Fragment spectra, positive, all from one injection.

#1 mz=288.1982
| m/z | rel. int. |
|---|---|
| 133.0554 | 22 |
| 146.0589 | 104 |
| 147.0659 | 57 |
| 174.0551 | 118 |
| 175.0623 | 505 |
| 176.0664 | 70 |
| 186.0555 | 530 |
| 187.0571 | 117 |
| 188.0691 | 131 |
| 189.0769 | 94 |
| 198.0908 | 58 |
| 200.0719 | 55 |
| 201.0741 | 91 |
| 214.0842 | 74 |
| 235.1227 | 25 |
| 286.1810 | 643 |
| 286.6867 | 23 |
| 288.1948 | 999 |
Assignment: The ion is C18H26NO2+. Eluted at 6.6 min.

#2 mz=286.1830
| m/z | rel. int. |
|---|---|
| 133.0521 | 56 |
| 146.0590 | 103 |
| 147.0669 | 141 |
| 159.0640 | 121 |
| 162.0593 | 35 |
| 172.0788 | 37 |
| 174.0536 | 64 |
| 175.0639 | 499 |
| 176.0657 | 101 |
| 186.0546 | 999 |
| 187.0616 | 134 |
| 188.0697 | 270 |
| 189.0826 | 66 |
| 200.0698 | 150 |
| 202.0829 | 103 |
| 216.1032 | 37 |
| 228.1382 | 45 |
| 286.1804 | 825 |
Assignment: Likely calcium adduct ion: CaC15H29NNa+. Eluted at 6.7 min.

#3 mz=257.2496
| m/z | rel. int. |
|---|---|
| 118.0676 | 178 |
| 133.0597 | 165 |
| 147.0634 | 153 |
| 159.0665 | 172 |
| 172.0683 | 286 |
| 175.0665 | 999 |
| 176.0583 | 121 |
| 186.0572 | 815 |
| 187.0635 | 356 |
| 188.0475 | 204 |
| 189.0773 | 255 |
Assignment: Tentative composition C16H33O2+. This scan alone may not settle the call. Much of the strong signal is not assigned to this ion. Eluted at 6.5 min.

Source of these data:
Sample origin: Pseudomonas aeruginosa
Acquired on: microTOF LC
Strain: PA14
Extract: ethyl acetate/methanol
Genotype: transposon insertion mutant from library
Study: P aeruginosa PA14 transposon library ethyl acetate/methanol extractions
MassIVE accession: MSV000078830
